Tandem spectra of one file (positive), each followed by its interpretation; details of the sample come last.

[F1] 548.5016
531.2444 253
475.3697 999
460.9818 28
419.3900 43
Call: Best ion formula, uncertain: C35H66NO3+. A better scan would help confirm this. Much of the strong signal is not assigned to this ion. It comes off at 3654 s.

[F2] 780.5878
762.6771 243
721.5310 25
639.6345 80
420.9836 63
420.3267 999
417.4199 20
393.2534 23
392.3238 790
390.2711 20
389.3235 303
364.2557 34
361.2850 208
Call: Best ion formula, uncertain: C45H83NO7P+. A better scan would help confirm this. It comes off at 3663 s.

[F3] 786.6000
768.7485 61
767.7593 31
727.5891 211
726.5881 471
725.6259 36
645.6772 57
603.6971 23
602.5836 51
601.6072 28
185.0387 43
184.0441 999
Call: Best ion formula, uncertain: C44H85NO8P+. A better scan would help confirm this. It comes off at 3652 s.

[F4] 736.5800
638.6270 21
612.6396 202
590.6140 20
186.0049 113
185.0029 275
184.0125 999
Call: Best ion formula, uncertain: C40H83NO8P+. Class: Glycerophospholipids. A better scan would help confirm this. It comes off at 3642 s.

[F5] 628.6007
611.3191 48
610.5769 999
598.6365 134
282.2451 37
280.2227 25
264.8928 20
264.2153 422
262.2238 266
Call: The ion is C42H78NO2+. A better scan would help confirm this. Much of the strong signal is not assigned to this ion. It comes off at 3660 s.

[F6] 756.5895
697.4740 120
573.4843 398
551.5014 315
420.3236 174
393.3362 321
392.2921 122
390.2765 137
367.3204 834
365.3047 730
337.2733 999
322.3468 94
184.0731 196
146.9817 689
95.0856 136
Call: Best ion formula, uncertain: C43H83NO7P+. It comes off at 3667 s.
Assigned peaks: m/z 551.5014 C35H67O4+; m/z 420.3236 C22H47NO4P+; m/z 393.3362 C25H45O3+; m/z 392.2921 C20H43NO4P+; m/z 390.2765 C20H41NO4P+; m/z 367.3204 C23H43O3+; m/z 365.3047 C23H41O3+; m/z 337.2733 C21H37O3+; m/z 322.3468 C22H44N+; m/z 184.0731 C5H15NO4P+; m/z 95.0856 C7H11+

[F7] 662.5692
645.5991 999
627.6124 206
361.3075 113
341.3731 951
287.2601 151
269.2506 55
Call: Best ion formula, uncertain: C41H76NO5+. A better scan would help confirm this. Much of the strong signal is not assigned to this ion. It comes off at 3644 s.

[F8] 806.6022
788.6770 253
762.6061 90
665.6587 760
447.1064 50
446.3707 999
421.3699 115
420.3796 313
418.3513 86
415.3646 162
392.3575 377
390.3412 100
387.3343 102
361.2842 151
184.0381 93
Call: Best ion formula, uncertain: C47H85NO7P+. A better scan would help confirm this. It comes off at 3634 s.

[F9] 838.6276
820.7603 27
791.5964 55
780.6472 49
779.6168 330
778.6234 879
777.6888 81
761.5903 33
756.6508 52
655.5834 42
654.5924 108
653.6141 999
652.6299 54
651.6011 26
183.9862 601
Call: Tentatively the lipid PC 38:1 (C46H90NO8P, [M+Na]+). Another ion of the same compound would help confirm this. It comes off at 3664 s.
Assigned peaks: m/z 756.6508 C46H87NNaO5+ (H3O3P lost)

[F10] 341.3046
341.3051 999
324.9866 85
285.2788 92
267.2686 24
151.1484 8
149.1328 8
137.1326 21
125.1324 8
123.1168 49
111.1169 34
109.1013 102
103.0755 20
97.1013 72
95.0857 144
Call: Probably MG 18:0, C21H42O4, as [M+H-H2O]+. It comes off at 3637 s.
Assigned peaks: m/z 341.3051 C21H41O3+ precursor; m/z 285.2788 C18H37O2+ (C3H4O lost); m/z 267.2686 C18H35O+ (C3H6O2 lost); m/z 151.1484 C11H19+ (C10H22O3 lost); m/z 149.1328 C11H17+ (C10H24O3 lost); m/z 137.1326 C10H17+; m/z 125.1324 C9H17+; m/z 123.1168 C9H15+; m/z 111.1169 C8H15+; m/z 109.1013 C8H13+; m/z 103.0755 C5H11O2+; m/z 97.1013 C7H13+; m/z 95.0857 C7H11+

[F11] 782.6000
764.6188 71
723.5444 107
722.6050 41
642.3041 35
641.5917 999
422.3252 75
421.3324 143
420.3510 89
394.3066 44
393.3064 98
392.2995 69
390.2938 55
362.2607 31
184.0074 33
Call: Best ion formula, uncertain: C45H85NO7P+. A better scan would help confirm this. It comes off at 3629 s.

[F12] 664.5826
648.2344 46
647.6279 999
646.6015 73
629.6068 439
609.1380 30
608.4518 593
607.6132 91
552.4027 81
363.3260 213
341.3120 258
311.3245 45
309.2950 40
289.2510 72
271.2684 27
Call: Best ion formula, uncertain: C41H78NO5+. A better scan would help confirm this. Much of the strong signal is not assigned to this ion. It comes off at 3697 s.

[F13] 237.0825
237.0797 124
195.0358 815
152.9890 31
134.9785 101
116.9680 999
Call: Likely calcium adduct ion: CaC8H21O3S+. It comes off at 3622 s.

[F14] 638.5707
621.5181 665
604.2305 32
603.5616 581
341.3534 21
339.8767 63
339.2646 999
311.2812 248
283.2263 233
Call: Best ion formula, uncertain: C39H76NO5+. Much of the strong signal is not assigned to this ion. It comes off at 3621 s.

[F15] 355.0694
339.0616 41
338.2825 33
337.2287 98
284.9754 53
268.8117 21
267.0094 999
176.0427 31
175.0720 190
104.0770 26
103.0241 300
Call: Likely siloxane background ion. A better scan would help confirm this. It comes off at 3656 s.

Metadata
Source: Mus musculus
Acquired on: LTQ Orbitrap Velos
Study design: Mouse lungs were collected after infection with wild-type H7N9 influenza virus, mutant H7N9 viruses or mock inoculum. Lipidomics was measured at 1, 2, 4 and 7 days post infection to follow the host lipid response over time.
Run details: material: lung; method: lipidomics LC-MS/MS positive mode, LTQ Orbitrap Velos; time: 4 days
Title: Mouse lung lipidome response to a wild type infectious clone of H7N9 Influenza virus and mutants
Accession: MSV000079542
